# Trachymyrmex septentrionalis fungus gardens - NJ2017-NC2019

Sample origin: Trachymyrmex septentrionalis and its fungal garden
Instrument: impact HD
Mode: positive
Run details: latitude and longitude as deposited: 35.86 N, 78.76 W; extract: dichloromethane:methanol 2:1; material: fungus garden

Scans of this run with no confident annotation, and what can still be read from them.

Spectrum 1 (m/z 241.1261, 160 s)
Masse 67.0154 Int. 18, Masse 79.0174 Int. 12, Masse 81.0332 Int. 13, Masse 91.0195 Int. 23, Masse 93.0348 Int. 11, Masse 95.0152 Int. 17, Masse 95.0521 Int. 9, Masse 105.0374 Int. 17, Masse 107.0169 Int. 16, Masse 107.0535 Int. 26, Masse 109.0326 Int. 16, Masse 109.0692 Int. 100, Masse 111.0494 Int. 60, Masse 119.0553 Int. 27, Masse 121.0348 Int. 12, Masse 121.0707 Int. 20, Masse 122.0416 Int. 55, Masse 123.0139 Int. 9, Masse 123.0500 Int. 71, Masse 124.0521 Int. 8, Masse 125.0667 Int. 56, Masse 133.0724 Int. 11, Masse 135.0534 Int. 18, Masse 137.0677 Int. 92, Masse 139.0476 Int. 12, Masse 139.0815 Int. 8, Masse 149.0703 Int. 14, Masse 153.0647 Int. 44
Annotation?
Low-mass fragments fit 81.0332 C5H5O+, 79.0174 C5H3O+.

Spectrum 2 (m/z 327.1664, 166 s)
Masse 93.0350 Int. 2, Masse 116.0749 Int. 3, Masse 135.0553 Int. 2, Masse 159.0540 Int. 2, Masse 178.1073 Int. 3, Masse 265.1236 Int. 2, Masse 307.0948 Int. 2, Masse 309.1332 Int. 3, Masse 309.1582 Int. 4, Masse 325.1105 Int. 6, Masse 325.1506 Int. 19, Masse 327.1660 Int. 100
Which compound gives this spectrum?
Formula candidates: C20H21F2N2+ (score 0.76, explains 36%); C14H23N4O5+ (score 0.22, explains 36%). The first would be C20H20F2N2 as [M+H]+.

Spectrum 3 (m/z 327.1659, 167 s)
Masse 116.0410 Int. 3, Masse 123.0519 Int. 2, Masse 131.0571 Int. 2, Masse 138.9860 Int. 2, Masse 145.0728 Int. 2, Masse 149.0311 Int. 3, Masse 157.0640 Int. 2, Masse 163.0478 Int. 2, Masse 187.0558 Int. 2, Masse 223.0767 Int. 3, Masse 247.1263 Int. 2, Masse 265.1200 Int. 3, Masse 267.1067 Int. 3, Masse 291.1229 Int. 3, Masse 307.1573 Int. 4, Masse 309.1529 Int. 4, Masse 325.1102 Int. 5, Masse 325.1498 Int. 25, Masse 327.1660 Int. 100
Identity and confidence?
Formula candidates: C13H27O9+ (score 0.26, explains 20%).

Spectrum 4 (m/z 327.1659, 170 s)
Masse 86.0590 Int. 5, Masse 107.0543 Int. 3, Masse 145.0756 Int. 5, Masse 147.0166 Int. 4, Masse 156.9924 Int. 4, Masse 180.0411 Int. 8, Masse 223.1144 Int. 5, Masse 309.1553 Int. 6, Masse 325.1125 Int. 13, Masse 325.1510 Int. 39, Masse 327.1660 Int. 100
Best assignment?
Mass differences fit H2O to 309.1553. Low-mass fragments fit 145.0756 C9H9N2+.

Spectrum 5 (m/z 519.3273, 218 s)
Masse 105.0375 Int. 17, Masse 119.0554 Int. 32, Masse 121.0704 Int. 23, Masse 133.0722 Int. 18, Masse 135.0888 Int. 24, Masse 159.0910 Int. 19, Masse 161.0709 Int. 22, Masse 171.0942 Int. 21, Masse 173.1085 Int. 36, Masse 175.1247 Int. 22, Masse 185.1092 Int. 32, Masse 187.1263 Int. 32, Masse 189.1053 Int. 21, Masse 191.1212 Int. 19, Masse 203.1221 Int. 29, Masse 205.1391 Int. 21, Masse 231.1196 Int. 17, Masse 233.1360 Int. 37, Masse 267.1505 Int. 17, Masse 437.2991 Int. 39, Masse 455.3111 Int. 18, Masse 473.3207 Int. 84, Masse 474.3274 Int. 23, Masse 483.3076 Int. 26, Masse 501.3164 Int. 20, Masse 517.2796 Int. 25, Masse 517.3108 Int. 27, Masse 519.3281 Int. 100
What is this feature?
Mass differences fit H2O to 501.3164, CH2O2 to 473.3207, CH2O2 + H2O to 455.3111.

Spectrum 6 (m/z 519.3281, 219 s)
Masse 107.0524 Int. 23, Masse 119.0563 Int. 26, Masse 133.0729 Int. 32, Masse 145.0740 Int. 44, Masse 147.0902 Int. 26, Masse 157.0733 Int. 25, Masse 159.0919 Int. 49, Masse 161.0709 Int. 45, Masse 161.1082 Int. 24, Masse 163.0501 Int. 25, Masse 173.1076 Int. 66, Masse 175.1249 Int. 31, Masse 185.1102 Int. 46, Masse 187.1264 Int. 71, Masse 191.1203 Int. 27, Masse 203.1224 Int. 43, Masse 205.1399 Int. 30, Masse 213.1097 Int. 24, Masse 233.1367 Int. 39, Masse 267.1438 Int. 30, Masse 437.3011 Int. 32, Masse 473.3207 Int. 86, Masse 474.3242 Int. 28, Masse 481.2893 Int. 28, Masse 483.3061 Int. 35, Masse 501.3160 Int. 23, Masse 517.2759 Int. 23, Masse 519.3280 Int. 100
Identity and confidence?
Mass differences fit H2O to 501.3160, 2 H2O to 483.3061, CH2O2 to 473.3207. Low-mass fragments fit 173.1076 C11H13N2+, 159.0919 C10H11N2+. Possible markers: 159.0919 (tryptophan immonium).

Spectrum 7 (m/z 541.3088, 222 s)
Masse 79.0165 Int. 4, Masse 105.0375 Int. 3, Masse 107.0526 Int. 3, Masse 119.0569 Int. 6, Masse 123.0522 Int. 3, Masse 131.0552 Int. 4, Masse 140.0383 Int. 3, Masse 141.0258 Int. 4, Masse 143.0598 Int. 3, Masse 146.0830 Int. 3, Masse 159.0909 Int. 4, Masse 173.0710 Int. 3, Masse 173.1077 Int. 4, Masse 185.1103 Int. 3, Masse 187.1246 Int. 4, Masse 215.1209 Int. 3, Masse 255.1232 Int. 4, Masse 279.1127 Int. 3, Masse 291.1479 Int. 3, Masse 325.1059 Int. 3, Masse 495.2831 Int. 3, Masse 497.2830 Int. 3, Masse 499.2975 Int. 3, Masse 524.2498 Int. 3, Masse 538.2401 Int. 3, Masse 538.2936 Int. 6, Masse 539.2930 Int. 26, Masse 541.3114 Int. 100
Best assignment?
Mass differences fit C2H2O to 499.2975. Low-mass fragments fit 173.1077 C11H13N2+.

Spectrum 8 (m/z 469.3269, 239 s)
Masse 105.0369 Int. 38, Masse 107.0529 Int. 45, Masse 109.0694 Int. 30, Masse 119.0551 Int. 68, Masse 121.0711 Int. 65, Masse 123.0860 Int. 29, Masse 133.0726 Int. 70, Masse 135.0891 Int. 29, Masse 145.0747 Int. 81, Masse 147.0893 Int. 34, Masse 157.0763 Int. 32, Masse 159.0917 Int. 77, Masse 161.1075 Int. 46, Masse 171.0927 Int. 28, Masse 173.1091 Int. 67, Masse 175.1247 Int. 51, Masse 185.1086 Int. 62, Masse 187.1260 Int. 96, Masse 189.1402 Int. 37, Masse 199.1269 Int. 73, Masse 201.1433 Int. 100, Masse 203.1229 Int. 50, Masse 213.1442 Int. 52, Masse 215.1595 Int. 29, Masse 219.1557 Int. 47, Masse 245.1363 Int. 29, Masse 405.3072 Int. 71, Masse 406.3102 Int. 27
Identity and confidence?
Low-mass fragments fit 161.1075 C10H13N2+, 159.0917 C10H11N2+, 157.0763 C10H9N2+. Possible markers: 159.0917 (tryptophan immonium).

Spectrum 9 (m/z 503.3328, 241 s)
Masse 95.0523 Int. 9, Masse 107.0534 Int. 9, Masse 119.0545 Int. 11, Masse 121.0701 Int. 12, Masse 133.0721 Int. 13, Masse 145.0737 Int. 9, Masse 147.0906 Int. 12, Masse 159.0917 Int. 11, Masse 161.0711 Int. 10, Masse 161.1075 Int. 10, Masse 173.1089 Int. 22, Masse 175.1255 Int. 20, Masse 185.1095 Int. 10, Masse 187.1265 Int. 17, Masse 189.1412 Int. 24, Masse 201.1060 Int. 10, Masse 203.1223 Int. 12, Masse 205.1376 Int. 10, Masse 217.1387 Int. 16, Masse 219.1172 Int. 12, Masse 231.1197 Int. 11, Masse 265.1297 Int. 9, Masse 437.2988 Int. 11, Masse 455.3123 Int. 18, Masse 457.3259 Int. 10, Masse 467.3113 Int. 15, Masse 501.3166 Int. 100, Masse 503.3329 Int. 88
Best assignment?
Mass differences fit 2 H2O to 467.3113. Low-mass fragments fit 161.1075 C10H13N2+, 159.0917 C10H11N2+.

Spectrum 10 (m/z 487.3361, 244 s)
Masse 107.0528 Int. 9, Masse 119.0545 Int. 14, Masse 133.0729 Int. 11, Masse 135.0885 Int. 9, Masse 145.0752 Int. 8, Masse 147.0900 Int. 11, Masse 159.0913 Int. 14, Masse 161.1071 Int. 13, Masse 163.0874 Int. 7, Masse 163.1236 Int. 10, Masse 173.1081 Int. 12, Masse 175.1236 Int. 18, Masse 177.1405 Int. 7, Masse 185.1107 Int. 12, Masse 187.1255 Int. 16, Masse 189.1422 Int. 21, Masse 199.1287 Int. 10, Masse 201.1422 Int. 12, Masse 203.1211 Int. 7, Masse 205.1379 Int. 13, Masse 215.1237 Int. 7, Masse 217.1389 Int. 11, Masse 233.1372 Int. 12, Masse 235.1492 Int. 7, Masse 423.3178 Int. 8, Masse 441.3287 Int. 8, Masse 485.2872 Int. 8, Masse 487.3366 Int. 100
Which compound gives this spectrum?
Mass differences fit CH2O2 to 441.3287. Low-mass fragments fit 161.1071 C10H13N2+, 159.0913 C10H11N2+. Possible markers: 159.0913 (tryptophan immonium).

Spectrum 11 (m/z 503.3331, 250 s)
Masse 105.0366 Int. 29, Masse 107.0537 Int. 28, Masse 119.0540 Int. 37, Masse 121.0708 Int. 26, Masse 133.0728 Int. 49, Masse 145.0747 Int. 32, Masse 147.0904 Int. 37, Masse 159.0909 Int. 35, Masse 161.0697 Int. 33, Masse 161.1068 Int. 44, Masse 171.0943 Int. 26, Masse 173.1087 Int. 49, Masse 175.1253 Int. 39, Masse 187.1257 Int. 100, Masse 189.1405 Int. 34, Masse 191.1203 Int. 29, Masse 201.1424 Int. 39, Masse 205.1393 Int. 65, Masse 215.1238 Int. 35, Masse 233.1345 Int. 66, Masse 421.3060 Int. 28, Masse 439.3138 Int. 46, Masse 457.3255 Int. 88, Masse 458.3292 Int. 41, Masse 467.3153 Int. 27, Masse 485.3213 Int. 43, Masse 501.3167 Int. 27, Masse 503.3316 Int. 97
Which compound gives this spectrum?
Mass differences fit H2O to 485.3213, CH2O2 to 457.3255.

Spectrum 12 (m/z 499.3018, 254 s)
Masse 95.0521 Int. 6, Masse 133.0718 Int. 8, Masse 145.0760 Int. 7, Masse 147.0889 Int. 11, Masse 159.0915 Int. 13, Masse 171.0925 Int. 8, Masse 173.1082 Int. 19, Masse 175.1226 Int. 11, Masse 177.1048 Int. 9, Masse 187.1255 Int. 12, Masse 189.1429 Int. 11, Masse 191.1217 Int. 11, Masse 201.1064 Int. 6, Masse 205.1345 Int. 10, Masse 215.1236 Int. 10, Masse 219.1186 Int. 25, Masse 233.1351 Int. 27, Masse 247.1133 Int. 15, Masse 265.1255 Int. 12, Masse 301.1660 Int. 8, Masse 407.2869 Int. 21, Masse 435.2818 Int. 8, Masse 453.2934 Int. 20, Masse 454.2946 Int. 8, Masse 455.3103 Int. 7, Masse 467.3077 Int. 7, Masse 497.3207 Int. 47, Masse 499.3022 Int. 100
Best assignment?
Mass differences fit CO2 to 455.3103. Low-mass fragments fit 159.0915 C10H11N2+, 145.0760 C9H9N2+. Possible markers: 159.0915 (tryptophan immonium).

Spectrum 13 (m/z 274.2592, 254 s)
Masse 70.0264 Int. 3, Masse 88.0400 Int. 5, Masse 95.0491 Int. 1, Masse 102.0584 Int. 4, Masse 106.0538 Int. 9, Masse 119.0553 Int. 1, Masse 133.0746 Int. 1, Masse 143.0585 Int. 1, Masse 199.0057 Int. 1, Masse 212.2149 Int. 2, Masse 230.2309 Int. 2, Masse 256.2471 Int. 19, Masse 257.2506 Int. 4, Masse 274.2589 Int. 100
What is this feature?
Mass differences fit H2O to 256.2471.

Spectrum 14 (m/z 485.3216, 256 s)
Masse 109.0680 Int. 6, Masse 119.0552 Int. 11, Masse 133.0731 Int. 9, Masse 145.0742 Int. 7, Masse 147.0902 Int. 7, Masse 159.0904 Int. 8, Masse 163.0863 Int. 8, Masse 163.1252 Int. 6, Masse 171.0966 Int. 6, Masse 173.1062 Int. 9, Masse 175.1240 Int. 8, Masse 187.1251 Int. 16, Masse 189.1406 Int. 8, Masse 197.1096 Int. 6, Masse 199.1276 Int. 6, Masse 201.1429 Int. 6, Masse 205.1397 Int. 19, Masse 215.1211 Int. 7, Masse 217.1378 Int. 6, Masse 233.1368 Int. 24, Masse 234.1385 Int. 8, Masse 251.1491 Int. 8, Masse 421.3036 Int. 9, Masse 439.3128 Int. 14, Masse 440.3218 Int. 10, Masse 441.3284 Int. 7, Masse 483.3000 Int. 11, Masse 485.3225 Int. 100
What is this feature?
Mass differences fit CH2O2 + H2O to 421.3036. Low-mass fragments fit 163.0863 C9H11N2O+.

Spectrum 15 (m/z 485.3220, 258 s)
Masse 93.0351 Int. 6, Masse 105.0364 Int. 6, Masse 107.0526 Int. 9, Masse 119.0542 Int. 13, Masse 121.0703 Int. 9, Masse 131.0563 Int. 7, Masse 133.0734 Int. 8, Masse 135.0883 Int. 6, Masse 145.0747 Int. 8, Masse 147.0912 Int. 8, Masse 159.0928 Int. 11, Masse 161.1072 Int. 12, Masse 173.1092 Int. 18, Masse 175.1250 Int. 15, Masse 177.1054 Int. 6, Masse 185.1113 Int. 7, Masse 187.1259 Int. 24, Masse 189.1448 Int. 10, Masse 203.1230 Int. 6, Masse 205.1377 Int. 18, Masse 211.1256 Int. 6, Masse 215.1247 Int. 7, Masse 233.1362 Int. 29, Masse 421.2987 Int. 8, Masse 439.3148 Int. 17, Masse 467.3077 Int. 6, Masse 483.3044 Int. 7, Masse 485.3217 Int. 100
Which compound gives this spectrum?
Mass differences fit CH2O2 to 439.3148. Low-mass fragments fit 161.1072 C10H13N2+.

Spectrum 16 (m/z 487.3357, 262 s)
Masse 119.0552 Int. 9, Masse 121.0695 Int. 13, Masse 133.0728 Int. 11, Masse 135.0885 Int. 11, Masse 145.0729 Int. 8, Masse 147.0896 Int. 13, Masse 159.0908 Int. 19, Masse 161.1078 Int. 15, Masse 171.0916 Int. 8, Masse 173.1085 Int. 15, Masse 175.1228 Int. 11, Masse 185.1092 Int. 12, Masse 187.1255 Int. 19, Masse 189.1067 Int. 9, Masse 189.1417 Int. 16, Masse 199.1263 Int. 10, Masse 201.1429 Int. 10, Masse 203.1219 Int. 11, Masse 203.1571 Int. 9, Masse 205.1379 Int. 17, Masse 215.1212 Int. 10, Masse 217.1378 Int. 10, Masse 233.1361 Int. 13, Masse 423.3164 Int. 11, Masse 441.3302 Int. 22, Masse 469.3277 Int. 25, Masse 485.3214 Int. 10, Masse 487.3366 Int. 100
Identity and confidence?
Mass differences fit CH2O2 to 441.3302. Low-mass fragments fit 171.0916 C11H11N2+, 161.1078 C10H13N2+.

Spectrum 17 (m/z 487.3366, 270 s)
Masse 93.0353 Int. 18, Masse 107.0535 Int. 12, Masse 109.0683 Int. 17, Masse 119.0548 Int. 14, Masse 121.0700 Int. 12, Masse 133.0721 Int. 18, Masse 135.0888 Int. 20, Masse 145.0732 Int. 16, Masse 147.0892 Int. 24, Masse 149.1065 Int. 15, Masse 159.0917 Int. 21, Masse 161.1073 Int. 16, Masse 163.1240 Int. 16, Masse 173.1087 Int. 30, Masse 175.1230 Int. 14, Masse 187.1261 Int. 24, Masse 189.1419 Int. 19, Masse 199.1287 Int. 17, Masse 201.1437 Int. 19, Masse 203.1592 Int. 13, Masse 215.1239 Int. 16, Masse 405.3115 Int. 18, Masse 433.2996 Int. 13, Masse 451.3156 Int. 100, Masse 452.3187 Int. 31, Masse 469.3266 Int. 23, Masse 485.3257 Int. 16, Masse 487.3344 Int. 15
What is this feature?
Mass differences fit 2 H2O to 451.3156. Low-mass fragments fit 161.1073 C10H13N2+, 159.0917 C10H11N2+. Possible markers: 159.0917 (tryptophan immonium).

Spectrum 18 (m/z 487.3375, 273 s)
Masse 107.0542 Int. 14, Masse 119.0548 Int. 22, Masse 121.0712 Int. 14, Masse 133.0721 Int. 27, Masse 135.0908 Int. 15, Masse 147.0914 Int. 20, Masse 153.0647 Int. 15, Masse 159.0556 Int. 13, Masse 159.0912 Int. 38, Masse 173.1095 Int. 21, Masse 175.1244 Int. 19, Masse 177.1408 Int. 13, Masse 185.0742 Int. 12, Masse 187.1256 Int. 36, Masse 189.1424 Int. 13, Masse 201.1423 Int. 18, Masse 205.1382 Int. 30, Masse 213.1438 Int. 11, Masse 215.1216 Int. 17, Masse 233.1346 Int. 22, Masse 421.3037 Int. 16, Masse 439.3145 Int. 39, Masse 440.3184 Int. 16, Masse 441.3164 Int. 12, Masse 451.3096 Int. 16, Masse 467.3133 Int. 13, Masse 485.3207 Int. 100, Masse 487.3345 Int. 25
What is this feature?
Low-mass fragments fit 159.0912 C10H11N2+, 147.0914 C9H11N2+. Possible markers: 159.0912 (tryptophan immonium).

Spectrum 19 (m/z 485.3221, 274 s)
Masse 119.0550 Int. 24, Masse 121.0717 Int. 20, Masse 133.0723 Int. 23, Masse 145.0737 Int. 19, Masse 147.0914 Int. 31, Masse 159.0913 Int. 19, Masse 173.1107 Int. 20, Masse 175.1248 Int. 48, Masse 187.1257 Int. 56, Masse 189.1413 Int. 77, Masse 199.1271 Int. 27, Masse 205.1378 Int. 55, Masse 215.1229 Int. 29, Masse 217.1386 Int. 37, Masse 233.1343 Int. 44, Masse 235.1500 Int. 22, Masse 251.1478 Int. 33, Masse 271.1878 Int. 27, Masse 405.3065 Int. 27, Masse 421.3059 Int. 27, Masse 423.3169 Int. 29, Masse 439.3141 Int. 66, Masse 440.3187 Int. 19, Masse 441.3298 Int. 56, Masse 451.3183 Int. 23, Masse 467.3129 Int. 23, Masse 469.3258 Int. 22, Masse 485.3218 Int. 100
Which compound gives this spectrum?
Mass differences fit CH2O2 + H2O to 421.3059. Low-mass fragments fit 159.0913 C10H11N2+, 147.0914 C9H11N2+. Possible markers: 159.0913 (tryptophan immonium).
